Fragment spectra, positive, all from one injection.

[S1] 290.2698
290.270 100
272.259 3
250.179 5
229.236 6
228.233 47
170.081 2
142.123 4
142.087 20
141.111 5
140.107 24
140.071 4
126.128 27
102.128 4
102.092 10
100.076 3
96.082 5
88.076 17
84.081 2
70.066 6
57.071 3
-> [M+H]+ of C16H35NO3; probably 2-[decyl-[2-(2-hydroxyethoxy)ethyl]amino]ethanol, CCCCCCCCCCN(CCO)CCOCCO or a near isomer. Confidence 0.75. Observed at 2.0 min.
Ranked candidates for C16H35NO3 [M+H]+: 2-[decyl-[2-(2-hydroxyethoxy)ethyl]amino]ethanol, CCCCCCCCCCN(CCO)CCOCCO: 0.75 | other: 0.25

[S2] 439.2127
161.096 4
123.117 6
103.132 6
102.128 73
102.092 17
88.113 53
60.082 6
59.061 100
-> Ion formula probably C26H31O6+. This ion alone may not settle the call. Some main peaks are unassigned, so the spectrum may be mixed. Observed at 1.9 min.

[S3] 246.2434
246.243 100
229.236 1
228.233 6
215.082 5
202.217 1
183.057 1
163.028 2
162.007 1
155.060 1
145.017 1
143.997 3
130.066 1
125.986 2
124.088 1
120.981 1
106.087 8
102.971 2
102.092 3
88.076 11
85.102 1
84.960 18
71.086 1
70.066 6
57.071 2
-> Ion formula C14H32NO2+; adduct and structure open. Confidence 0.92. Observed at 2.0 min.

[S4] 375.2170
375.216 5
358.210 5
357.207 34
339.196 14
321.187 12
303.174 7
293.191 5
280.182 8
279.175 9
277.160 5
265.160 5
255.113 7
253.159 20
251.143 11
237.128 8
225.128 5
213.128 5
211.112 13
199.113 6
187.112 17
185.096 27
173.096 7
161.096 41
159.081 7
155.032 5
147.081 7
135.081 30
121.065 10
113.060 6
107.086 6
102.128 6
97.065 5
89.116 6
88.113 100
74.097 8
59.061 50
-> Mass differences fit H2O to 357.207, 2 H2O to 339.196, 3 H2O to 321.187. Ion formula C22H31O5+; adduct and structure open. Likely class: Steroids and steroid derivatives. Confidence 1.00. Observed at 1.9 min.

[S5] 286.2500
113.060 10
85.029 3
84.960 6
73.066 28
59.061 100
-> Fragments with one fitting formula: 59.061 C2H7N2+. Formula candidates: C15H32N3O2+ (86% of fragment height). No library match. Observed at 2.0 min.

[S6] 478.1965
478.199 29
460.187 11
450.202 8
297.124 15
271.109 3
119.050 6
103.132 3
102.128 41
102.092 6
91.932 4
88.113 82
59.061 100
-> Mass differences fit H2O to 460.187. Fragments with one fitting formula: 102.128 C6H16N+, 88.113 C5H14N+, 59.061 C2H7N2+. Formula candidates: C26H28N3O6+ (84% of fragment height). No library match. Observed at 1.9 min.

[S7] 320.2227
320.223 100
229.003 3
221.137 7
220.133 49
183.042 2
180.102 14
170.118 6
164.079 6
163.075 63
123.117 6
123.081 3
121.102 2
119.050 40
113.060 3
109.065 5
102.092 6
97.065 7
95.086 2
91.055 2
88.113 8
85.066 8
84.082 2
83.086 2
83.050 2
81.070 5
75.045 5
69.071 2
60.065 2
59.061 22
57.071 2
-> Ion C19H30NO3+, likely [M+H]+ of C19H29NO3; structure open. Confidence 0.73. Observed at 2.0 min.

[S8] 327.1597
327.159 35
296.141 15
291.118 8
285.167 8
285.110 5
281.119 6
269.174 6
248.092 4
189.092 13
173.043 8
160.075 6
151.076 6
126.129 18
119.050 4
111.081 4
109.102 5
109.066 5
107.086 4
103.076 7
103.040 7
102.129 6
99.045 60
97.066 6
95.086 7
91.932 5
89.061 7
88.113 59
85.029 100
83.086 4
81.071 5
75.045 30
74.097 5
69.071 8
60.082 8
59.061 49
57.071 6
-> Ion C20H23O4+, likely [M+H]+ of C20H22O4; structure open. Confidence 0.73. Observed at 2.0 min.

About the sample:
Source: Homo sapiens
Mass spectrometer: Q-Exactive
Preparation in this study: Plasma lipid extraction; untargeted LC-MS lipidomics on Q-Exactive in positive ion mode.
Method: positive mode LC-MS, Q-Exactive
Material: plasma
Clinical group: early-stage lung cancer
Project: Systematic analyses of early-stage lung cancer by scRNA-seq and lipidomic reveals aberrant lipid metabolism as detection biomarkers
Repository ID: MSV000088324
